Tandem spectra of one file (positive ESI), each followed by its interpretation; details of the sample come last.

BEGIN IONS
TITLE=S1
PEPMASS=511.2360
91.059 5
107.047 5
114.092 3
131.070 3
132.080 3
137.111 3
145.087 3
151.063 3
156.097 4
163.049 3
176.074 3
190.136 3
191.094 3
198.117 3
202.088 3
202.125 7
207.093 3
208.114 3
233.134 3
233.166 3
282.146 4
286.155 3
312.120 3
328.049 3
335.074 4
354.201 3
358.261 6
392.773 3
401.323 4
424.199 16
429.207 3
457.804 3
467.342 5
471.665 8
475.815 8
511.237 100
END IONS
Small ions: 145.087 C7H13O3+, 114.092 C6H12NO+. Observed at 3.8 min.

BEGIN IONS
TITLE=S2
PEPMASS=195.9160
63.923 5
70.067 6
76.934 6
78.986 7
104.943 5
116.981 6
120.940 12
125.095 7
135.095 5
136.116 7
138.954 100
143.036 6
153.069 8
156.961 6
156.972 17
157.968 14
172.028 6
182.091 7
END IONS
Likely inorganic or metal-containing ion. Confidence 0.65. Observed at 3.9 min.

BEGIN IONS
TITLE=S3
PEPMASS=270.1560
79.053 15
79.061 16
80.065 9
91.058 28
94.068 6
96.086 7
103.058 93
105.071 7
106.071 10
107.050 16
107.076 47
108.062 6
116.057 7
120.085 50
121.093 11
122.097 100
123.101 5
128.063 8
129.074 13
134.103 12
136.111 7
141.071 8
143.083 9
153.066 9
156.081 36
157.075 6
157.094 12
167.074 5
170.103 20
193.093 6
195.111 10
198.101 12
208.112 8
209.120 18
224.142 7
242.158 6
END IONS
Small ions: 143.083 C6H11N2O2+, 122.097 C8H12N+. Observed at 5.1 min.

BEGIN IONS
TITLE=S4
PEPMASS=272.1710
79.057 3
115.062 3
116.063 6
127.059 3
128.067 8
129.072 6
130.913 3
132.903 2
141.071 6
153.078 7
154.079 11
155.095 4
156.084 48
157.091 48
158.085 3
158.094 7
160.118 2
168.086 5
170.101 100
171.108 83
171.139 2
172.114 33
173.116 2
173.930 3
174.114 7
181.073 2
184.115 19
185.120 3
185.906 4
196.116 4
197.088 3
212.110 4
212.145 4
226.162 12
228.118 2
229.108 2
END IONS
Unassigned. Observed at 4.9 min.

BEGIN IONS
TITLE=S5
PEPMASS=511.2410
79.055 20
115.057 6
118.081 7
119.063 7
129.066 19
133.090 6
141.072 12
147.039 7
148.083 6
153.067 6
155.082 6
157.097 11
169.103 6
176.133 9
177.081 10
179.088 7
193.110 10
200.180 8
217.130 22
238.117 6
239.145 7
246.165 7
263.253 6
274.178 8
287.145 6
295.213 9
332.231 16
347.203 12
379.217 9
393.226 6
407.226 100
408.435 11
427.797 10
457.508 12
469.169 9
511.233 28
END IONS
Small ions: 129.066 C5H9N2O2+, 79.055 C6H7+. Observed at 3.6 min.

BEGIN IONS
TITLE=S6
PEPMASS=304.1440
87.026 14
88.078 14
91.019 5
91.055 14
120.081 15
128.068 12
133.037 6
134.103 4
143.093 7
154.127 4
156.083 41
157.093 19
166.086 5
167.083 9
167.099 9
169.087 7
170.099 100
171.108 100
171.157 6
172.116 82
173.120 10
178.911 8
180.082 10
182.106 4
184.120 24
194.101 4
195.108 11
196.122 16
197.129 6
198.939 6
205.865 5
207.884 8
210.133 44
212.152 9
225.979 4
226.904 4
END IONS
Small ions: 143.093 C5H11N4O+, 120.081 C8H10N+, 91.055 C7H7+. Observed at 4.6 min.

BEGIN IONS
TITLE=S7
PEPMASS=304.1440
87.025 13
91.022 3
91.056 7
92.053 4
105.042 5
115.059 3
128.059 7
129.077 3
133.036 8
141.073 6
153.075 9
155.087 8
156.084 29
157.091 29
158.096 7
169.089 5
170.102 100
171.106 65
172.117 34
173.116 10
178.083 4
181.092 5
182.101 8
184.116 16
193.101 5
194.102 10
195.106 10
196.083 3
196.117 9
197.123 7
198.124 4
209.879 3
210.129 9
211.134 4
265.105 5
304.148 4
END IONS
Small ions: 155.087 C12H11+, 91.056 C7H7+. Observed at 4.6 min.

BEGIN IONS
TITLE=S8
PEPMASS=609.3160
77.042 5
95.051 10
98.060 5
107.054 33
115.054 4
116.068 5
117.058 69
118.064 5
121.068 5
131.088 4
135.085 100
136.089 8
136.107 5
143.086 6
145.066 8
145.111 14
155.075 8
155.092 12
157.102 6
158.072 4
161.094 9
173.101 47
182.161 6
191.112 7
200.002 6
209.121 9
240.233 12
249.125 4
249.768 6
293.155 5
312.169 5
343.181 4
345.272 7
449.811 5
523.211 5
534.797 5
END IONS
Small ions: 157.102 C12H13+, 143.086 C11H11+. Observed at 4.3 min.

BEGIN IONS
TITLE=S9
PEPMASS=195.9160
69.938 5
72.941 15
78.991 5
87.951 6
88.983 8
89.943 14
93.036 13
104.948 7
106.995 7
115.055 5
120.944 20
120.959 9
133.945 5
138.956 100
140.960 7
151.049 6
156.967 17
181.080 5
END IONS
Likely inorganic or metal-containing ion. Confidence 0.80. Observed at 5.0 min.

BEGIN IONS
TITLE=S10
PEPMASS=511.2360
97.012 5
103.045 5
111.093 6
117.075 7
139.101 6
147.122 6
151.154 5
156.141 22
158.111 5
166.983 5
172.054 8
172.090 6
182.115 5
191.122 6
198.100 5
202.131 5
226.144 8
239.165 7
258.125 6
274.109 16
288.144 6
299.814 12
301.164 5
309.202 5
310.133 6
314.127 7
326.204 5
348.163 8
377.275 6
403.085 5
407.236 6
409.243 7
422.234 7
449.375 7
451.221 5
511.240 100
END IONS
Small ions: 111.093 C6H11N2+. Observed at 3.8 min.

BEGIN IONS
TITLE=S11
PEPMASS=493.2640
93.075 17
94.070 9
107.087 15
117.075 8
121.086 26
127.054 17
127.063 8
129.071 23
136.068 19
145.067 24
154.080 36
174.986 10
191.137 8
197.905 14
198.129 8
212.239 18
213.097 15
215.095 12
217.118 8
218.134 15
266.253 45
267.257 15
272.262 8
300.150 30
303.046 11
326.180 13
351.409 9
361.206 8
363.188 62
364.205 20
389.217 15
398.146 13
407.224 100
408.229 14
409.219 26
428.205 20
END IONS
Small ions: 129.071 C10H9+, 121.086 C5H13O3+. Observed at 4.5 min.

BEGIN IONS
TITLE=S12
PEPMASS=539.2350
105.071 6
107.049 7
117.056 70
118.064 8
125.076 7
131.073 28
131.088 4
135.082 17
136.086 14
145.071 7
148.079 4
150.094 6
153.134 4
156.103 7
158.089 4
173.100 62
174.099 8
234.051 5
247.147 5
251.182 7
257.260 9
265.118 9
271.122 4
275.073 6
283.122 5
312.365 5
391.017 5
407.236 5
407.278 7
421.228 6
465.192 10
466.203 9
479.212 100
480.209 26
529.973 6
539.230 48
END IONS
Losses from the precursor: C2H4O2 to 479.212. Small ions: 156.103 C8H14NO2+, 117.056 C5H9O3+, 105.071 C8H9+. Observed at 4.8 min.

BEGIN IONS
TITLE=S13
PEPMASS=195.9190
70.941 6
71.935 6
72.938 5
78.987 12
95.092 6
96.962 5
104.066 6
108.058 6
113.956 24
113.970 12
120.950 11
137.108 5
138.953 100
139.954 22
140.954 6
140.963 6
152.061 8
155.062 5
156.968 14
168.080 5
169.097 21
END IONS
Likely inorganic or metal-containing ion. Confidence 0.65. Observed at 3.7 min.

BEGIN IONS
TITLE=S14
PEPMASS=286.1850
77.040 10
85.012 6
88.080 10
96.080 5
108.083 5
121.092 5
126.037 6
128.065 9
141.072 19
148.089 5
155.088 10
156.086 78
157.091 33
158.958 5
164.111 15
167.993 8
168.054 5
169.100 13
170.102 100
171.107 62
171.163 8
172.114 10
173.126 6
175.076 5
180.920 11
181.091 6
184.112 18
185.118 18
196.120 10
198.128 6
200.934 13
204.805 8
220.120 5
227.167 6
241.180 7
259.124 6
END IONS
Small ions: 77.040 C6H5+. Observed at 4.7 min.

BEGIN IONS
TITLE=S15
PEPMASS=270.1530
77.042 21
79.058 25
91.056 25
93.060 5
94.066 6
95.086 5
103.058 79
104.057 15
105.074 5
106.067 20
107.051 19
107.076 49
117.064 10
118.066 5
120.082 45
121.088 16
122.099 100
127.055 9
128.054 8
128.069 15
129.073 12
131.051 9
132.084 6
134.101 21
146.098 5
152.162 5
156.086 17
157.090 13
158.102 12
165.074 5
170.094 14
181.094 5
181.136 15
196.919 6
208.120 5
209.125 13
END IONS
Small ions: 120.082 C8H10N+, 94.066 C6H8N+, 91.056 C7H7+. Observed at 5.1 min.

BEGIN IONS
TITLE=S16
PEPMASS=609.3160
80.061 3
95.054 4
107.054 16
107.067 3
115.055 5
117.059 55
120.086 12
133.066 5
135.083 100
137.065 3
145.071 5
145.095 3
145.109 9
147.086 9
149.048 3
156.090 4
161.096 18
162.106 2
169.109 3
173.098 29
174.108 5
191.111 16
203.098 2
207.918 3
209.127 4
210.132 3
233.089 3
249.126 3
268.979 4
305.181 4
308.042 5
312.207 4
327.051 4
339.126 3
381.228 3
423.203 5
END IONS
Small ions: 145.109 C5H13N4O+, 115.055 C9H7+. Observed at 4.3 min.

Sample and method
Sample origin: Bacillus velezensis
Instrument: Xevo G2 Q-Tof
Preparation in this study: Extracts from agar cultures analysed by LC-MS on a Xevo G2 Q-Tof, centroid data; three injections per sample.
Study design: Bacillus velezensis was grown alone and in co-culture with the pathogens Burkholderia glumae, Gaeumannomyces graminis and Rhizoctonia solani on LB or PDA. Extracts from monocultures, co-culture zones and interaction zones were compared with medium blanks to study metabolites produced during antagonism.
Run details: medium: LB; treatment: monoculture (no co-culture partner)
Project: Cocultivos B. velezensis contra patogenos B. glumae, G. graminis y R. solani
